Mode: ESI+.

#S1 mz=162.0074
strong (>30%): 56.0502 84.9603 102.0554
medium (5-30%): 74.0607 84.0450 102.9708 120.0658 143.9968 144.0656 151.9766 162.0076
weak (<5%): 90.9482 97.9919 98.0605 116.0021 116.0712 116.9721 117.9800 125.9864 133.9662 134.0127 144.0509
Probably not a sample metabolite as such: calcium adduct ion, CaC3H8NO4+. Observed at 227 s.

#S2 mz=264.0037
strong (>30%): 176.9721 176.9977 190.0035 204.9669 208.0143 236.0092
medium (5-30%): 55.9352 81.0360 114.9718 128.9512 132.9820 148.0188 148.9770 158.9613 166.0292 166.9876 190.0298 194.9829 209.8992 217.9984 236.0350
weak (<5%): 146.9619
Likely inorganic or metal-containing ion. Observed at 228 s.

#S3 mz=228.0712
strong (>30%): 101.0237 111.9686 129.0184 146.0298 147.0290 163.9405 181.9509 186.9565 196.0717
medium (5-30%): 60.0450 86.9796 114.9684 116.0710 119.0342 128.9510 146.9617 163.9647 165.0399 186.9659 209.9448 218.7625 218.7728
Composition C6H14NO8+; not identified further. A better scan would help confirm this. Observed at 236 s.

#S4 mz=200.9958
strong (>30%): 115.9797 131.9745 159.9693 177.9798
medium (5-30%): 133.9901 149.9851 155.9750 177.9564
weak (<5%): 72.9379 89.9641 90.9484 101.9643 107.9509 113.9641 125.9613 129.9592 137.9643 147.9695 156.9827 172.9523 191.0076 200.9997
Likely inorganic or metal-containing ion. Observed at 231 s.

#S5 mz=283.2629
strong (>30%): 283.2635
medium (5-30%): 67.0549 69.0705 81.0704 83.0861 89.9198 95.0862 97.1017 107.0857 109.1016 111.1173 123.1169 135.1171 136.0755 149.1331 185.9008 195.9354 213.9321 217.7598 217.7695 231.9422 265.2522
Main product ions: 109.1016 C8H13+, 95.0862 C7H11+, 81.0704 C6H9+, 69.0705 C5H9+. C18H35O2+; most likely C18H34O2 as [M+H]+. No structure assigned. Observed at 230 s.

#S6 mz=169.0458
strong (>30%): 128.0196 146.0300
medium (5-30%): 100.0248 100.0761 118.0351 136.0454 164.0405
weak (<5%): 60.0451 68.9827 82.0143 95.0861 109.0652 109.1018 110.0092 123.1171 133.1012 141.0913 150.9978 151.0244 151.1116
Probably not a sample metabolite as such: magnesium adduct ion, MgC5H9N2O3+. Observed at 228 s.

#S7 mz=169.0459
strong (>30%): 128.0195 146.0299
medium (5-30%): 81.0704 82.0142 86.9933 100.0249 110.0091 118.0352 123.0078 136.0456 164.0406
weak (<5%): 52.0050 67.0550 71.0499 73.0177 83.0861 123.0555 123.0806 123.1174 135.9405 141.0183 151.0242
Probably not a sample metabolite as such: magnesium adduct ion, MgC5H9N2O3+. A better scan would help confirm this. Observed at 240 s.

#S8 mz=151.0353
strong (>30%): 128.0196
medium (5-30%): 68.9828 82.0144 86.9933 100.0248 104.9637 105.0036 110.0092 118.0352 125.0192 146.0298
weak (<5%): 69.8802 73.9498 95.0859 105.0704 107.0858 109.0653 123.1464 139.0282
Probably not a sample metabolite as such: magnesium adduct ion, MgC5H7N2O2+. Observed at 229 s.

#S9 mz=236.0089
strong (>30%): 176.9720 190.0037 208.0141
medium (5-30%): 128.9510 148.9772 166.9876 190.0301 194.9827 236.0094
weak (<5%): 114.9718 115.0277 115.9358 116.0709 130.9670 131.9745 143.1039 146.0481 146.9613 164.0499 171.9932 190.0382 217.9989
Likely inorganic or metal-containing ion. Observed at 230 s.

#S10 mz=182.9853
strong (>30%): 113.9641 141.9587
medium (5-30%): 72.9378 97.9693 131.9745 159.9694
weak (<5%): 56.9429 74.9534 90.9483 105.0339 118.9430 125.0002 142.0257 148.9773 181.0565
Likely inorganic or metal-containing ion. Observed at 237 s.

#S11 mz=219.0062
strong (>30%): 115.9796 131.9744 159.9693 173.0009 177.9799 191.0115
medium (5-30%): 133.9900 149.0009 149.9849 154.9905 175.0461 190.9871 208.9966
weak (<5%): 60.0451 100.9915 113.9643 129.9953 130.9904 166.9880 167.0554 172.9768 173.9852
Likely inorganic or metal-containing ion. Observed at 227 s.

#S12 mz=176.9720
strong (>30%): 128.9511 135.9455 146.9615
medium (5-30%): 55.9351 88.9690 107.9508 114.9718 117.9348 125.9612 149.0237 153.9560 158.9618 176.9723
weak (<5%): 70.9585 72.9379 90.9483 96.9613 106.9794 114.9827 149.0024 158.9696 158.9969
Likely inorganic or metal-containing ion. Observed at 241 s.

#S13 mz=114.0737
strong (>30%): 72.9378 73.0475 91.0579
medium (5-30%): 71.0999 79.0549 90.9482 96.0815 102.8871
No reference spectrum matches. Formula: undetermined. Observed at 242 s.

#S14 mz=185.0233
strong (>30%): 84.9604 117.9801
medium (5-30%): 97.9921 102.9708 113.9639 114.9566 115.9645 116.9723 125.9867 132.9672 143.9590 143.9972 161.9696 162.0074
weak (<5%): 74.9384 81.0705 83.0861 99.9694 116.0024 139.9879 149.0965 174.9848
Likely inorganic or metal-containing ion. Observed at 242 s.

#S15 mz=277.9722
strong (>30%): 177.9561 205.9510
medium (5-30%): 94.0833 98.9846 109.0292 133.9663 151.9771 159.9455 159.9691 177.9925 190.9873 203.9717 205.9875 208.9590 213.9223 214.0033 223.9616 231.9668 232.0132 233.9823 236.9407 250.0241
Likely inorganic or metal-containing ion. Observed at 235 s.

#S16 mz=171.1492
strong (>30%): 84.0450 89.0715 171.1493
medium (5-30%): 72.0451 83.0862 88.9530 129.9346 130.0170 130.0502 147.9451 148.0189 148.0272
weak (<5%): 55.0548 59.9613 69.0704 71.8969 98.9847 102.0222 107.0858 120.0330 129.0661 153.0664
C9H19N2O+; most likely C9H18N2O as [M+H]+. No structure assigned. A better scan would help confirm this. Observed at 242 s.

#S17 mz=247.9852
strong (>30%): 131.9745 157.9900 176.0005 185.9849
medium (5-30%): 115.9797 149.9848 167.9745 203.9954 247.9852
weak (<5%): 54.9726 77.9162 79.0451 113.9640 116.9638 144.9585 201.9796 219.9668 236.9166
Probably not a sample metabolite as such: iron adduct ion, FeC6H10NO6+. Observed at 234 s.

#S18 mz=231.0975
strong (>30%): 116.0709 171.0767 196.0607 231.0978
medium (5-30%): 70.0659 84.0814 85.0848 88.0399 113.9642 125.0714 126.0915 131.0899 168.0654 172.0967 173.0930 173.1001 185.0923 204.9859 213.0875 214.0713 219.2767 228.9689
Tentatively Aspartyl-proline, NC(CC(=O)O)C(=O)N1CCCC1C(=O)O or a related isomer (C9H14N2O5, [M+H]+). Observed at 227 s.
Candidates for C9H14N2O5 [M+H]+, with the chance of each: Aspartyl-proline, NC(CC(=O)O)C(=O)N1CCCC1C(=O)O 58% | none of these 42%

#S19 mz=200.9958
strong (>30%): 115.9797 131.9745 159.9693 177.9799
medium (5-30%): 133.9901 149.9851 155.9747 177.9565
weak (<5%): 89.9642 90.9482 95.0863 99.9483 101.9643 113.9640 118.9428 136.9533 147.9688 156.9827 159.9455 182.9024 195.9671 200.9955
Likely inorganic or metal-containing ion. Observed at 242 s.

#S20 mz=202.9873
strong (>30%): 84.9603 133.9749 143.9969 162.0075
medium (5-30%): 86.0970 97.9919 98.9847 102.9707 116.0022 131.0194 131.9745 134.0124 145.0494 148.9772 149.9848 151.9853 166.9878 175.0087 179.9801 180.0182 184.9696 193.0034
Probably not a sample metabolite as such: calcium adduct ion, CaC6H3N4O2+. Observed at 235 s.

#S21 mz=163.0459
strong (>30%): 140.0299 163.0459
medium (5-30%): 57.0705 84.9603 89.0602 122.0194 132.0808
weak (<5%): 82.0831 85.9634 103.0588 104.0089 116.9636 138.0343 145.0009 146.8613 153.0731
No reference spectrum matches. Formula: undetermined. Observed at 236 s.

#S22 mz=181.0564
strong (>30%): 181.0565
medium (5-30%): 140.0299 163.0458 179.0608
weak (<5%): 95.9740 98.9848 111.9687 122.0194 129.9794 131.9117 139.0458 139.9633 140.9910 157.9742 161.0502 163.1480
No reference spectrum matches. Formula: undetermined. Precursor loses H2O to 163.0458, HF to 161.0502, C2H2O to 139.0458. Observed at 230 s.

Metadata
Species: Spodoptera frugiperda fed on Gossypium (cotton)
Acquired on: Q Exactive
Preparation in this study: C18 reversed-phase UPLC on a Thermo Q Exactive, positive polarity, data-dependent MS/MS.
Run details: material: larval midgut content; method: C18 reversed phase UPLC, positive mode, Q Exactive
Title: Massive Cotton pos gutcontent faeces
Accession: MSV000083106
